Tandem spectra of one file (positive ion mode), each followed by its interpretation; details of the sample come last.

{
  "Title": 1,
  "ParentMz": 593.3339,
  "ions": [[124.0758, 6, "C7H10NO+"], [180.1022, 100, "C10H14NO2+"], [181.1056, 11], [303.1706, 50, "C17H23N2O3+"], [304.1736, 11], [343.1654, 18, "C19H23N2O4+"], [344.1725, 10, "C19H24N2O4+•"], [468.2485, 12, "C26H34N3O5+"], [511.2064, 4]]
}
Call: [M+H]+ of C33H44N4O6; best candidate, uncertain: Urobilinogen, CCC1=C(C)C(Cc2[nH]c(Cc3[nH]c(CC4NC(=O)C(C)=C4CC)c(C)c3CCC(=O)O)c(CCC(=O)O)c2C)NC1=O. Likely class: Tetrapyrroles and derivatives. Confidence 0.68. Observed at 5.4 min.
Chance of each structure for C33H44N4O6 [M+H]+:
  Urobilinogen, CCC1=C(C)C(Cc2[nH]c(Cc3[nH]c(CC4NC(=O)C(C)=C4CC)c(C)c3CCC(=O)O)c(CCC(=O)O)c2C)NC1=O, p=0.68
  CCC1=C(C)C(Cc2[nH]c(Cc3[nH]c(CC4NC(=O)C(CC)=C4C)c(C)c3CCC(=O)O)c(CCC(=O)O)c2C)NC1=O, p=0.06
  none of these, p=0.26

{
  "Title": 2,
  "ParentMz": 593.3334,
  "ions": [[124.0758, 7, "C7H10NO+"], [180.1021, 100, "C10H14NO2+"], [181.1054, 11], [303.1707, 48, "C17H23N2O3+"], [304.1742, 10], [343.1657, 12, "C19H23N2O4+"], [344.1716, 10], [468.2497, 10, "C26H34N3O5+"]]
}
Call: [M+H]+ of C33H44N4O6; best candidate, uncertain: Urobilinogen, CCC1=C(C)C(Cc2[nH]c(Cc3[nH]c(CC4NC(=O)C(C)=C4CC)c(C)c3CCC(=O)O)c(CCC(=O)O)c2C)NC1=O. Likely class: Tetrapyrroles and derivatives. Confidence 0.69. Observed at 5.4 min.
Chance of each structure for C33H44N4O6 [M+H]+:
  Urobilinogen, CCC1=C(C)C(Cc2[nH]c(Cc3[nH]c(CC4NC(=O)C(C)=C4CC)c(C)c3CCC(=O)O)c(CCC(=O)O)c2C)NC1=O, p=0.69
  CCC1=C(C)C(Cc2[nH]c(Cc3[nH]c(CC4NC(=O)C(CC)=C4C)c(C)c3CCC(=O)O)c(CCC(=O)O)c2C)NC1=O, p=0.06
  none of these, p=0.25

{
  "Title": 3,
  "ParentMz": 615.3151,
  "ions": [[146.0574, 6, "C7H9NNaO+"], [180.1032, 7], [202.0839, 43, "C10H13NNaO2+"], [203.0898, 5], [313.1526, 100, "C16H22N2NaO3+"], [314.1553, 17], [325.1524, 50, "C17H22N2NaO3+"], [326.1542, 13], [490.2318, 12, "C26H33N3NaO5+"], [593.3317, 9], [615.3141, 35, "C33H44N4NaO6+ precursor"]]
}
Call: Likely Urobilinogen, CCC1=C(C)C(Cc2[nH]c(Cc3[nH]c(CC4NC(=O)C(C)=C4CC)c(C)c3CCC(=O)O)c(CCC(=O)O)c2C)NC1=O (C33H44N4O6, [M+Na]+). Confidence 0.71. Observed at 5.4 min.
Chance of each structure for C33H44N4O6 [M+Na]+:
  Urobilinogen, CCC1=C(C)C(Cc2[nH]c(Cc3[nH]c(CC4NC(=O)C(C)=C4CC)c(C)c3CCC(=O)O)c(CCC(=O)O)c2C)NC1=O, p=0.71
  CCC1=C(C)C(Cc2[nH]c(Cc3[nH]c(CC4NC(=O)C(CC)=C4C)c(C)c3CCC(=O)O)c(CCC(=O)O)c2C)NC1=O, p=0.08
  none of these, p=0.21

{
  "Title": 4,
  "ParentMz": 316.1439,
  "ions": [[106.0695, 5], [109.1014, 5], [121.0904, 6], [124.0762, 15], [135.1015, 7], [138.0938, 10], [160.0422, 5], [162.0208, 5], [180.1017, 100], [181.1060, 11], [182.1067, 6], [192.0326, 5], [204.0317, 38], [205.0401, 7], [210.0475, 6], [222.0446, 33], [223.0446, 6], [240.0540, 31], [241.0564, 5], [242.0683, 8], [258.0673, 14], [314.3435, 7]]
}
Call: Reads as calcium adduct ion (CaC13H26NO5+). Confidence 0.51. Observed at 5.4 min.

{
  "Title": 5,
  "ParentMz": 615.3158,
  "ions": [[146.0591, 4], [180.1042, 9], [202.0834, 46, "C10H13NNaO2+"], [281.1607, 5, "C13H21N4O3+"], [313.1524, 100, "C16H22N2NaO3+"], [314.1548, 18], [325.1518, 50], [326.1545, 11], [367.1667, 5], [490.2326, 11], [575.3242, 5, "C33H43N4O5+ (loss of HNaO)"], [593.3398, 15], [594.3414, 7], [611.3403, 6], [615.3118, 42, "C33H44N4NaO6+ precursor"]]
}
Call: Likely Urobilinogen, CCC1=C(C)C(Cc2[nH]c(Cc3[nH]c(CC4NC(=O)C(C)=C4CC)c(C)c3CCC(=O)O)c(CCC(=O)O)c2C)NC1=O (C33H44N4O6, [M+Na]+). Likely class: Tetrapyrroles and derivatives. Confidence 0.70. Observed at 5.5 min.
Chance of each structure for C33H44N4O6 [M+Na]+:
  Urobilinogen, CCC1=C(C)C(Cc2[nH]c(Cc3[nH]c(CC4NC(=O)C(C)=C4CC)c(C)c3CCC(=O)O)c(CCC(=O)O)c2C)NC1=O, p=0.70
  CCC1=C(C)C(Cc2[nH]c(Cc3[nH]c(CC4NC(=O)C(CC)=C4C)c(C)c3CCC(=O)O)c(CCC(=O)O)c2C)NC1=O, p=0.08
  none of these, p=0.22

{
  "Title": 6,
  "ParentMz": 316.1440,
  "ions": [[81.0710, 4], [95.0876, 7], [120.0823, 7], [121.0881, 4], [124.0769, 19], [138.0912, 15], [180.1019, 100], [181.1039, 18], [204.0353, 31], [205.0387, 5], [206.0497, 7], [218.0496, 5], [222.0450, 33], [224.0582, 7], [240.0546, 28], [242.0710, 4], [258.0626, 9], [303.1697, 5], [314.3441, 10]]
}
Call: Reads as calcium adduct ion (CaC13H26NO5+). Confidence 0.51. Observed at 5.5 min.

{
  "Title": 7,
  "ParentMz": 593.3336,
  "ions": [[124.0759, 7, "C7H10NO+"], [180.1021, 100, "C10H14NO2+"], [181.1055, 12], [303.1707, 52, "C17H23N2O3+"], [304.1737, 10], [343.1660, 12, "C19H23N2O4+"], [344.1726, 9], [468.2494, 9, "C26H34N3O5+"]]
}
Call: [M+H]+ of C33H44N4O6; best candidate, uncertain: Urobilinogen, CCC1=C(C)C(Cc2[nH]c(Cc3[nH]c(CC4NC(=O)C(C)=C4CC)c(C)c3CCC(=O)O)c(CCC(=O)O)c2C)NC1=O. Likely class: Tetrapyrroles and derivatives. Confidence 0.65. Observed at 5.5 min.
Chance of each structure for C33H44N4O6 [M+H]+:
  Urobilinogen, CCC1=C(C)C(Cc2[nH]c(Cc3[nH]c(CC4NC(=O)C(C)=C4CC)c(C)c3CCC(=O)O)c(CCC(=O)O)c2C)NC1=O, p=0.65
  CCC1=C(C)C(Cc2[nH]c(Cc3[nH]c(CC4NC(=O)C(CC)=C4C)c(C)c3CCC(=O)O)c(CCC(=O)O)c2C)NC1=O, p=0.06
  none of these, p=0.29

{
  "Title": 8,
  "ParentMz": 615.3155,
  "ions": [[146.0574, 7, "C7H9NNaO+"], [180.1020, 16, "C10H14NO2+"], [190.0846, 5, "C9H13NNaO2+"], [202.0839, 47, "C10H13NNaO2+"], [203.0873, 5], [281.1616, 4, "C13H21N4O3+"], [303.1707, 7, "C17H23N2O3+"], [313.1526, 100, "C16H22N2NaO3+"], [314.1562, 20], [325.1521, 47, "C17H22N2NaO3+"], [326.1568, 10], [347.1284, 5, "C22H19O4+"], [490.2320, 10, "C26H33N3NaO5+"], [615.3145, 35, "C33H44N4NaO6+ precursor"]]
}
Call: Likely Urobilinogen, CCC1=C(C)C(Cc2[nH]c(Cc3[nH]c(CC4NC(=O)C(C)=C4CC)c(C)c3CCC(=O)O)c(CCC(=O)O)c2C)NC1=O (C33H44N4O6, [M+Na]+). Confidence 0.71. Observed at 5.5 min.
Chance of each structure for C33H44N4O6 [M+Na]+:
  Urobilinogen, CCC1=C(C)C(Cc2[nH]c(Cc3[nH]c(CC4NC(=O)C(C)=C4CC)c(C)c3CCC(=O)O)c(CCC(=O)O)c2C)NC1=O, p=0.71
  CCC1=C(C)C(Cc2[nH]c(Cc3[nH]c(CC4NC(=O)C(CC)=C4C)c(C)c3CCC(=O)O)c(CCC(=O)O)c2C)NC1=O, p=0.08
  none of these, p=0.21

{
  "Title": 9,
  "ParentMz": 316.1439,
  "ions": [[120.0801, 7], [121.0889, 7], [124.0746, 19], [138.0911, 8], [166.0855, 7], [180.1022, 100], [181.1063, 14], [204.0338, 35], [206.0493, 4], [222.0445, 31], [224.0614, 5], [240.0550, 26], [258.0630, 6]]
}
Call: Reads as calcium adduct ion (CaC13H26NO5+). Confidence 0.51. Observed at 5.5 min.

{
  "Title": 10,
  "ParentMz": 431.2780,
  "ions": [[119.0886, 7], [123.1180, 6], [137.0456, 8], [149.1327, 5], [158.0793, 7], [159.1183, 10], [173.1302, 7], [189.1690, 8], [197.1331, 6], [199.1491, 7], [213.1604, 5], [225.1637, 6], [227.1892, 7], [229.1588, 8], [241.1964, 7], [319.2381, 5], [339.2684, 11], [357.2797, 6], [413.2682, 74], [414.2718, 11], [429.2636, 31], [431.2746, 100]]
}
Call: Tentative composition C24H40NaO5+. Observed at 5.6 min.

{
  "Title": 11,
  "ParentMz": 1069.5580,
  "ions": [[127.0381, 7, "C6H7O3+"], [129.0548, 5, "C6H9O3+"], [145.0498, 19, "C6H9O4+"], [147.0641, 6], [149.1325, 5, "C11H17+"], [201.1649, 4, "C15H21+"], [217.1980, 12], [229.1970, 4], [365.3228, 8], [405.3542, 22], [406.3564, 9], [423.3625, 100, "C30H47O+"], [424.3677, 24], [425.3731, 7], [441.3707, 8], [567.4059, 14], [581.3879, 10], [599.3948, 7, "C36H55O7+"], [600.3972, 4]]
}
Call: Tentatively Soyasaponin bg, CC1=C(O)C(=O)CC(OC2CC(C)(C)CC3C4=CCC5C6(C)CCC(OC7OC(C(=O)O)C(O)C(O)C7OC7OC(CO)C(O)C(O)C7OC7OC(C)C(O)C(O)C7O)C(C)(CO)C6CCC5(C)C4(C)CCC23C)O1 or a related isomer (C54H84O21, [M+H]+). Likely class: Prenol lipids. This ion alone may not settle the call. Confidence 0.68. Observed at 5.7 min.

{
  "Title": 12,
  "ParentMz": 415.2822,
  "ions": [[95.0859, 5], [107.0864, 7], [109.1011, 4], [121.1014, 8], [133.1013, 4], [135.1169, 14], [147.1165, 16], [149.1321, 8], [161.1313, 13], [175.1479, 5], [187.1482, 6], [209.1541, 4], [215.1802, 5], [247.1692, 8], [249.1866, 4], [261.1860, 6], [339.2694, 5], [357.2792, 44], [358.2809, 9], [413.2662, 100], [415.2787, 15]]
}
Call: Ion formula C24H40NaO4+; adduct and structure open. Observed at 5.8 min.

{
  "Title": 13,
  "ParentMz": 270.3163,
  "ions": [[156.1756, 5, "C10H22N+"], [158.1905, 39, "C10H24N+"], [159.1930, 4], [270.3158, 100, "C18H40N+ precursor"]]
}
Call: Likely Dimethyldioctylammonium, CCCCCCCC[N+](C)(C)CCCCCCCC (C18H40N, [M]+). Likely class: Organonitrogen compounds. Confidence 0.83. Observed at 6.2 min.
Chance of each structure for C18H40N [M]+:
  Dimethyldioctylammonium, CCCCCCCC[N+](C)(C)CCCCCCCC, p=0.83
  none of these, p=0.17

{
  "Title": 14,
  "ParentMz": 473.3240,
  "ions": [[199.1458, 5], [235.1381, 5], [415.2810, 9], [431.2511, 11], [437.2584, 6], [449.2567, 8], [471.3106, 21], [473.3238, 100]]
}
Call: Likely formula C27H46O5 ([M+Na]+, ion C27H46NaO5+). Observed at 6.3 min.

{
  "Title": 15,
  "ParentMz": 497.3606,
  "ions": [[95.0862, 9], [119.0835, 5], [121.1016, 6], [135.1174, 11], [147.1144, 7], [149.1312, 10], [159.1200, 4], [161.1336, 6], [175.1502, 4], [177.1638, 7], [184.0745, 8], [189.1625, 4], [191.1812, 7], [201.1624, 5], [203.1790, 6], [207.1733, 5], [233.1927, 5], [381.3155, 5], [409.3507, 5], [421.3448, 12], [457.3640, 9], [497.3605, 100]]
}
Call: Fragments with one fitting formula: 135.1174 C10H15+, 121.1016 C9H13+. Observed at 6.5 min.

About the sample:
Organism or sample type: Acinonyx jubatus
MS platform: maXis
Study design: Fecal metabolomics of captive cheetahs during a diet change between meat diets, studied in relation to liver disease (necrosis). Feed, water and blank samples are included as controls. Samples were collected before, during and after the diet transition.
This injection: health: healthy; method: C18 positive ESI maXis; material: feces; treatment: original diet (Special Beef)
Data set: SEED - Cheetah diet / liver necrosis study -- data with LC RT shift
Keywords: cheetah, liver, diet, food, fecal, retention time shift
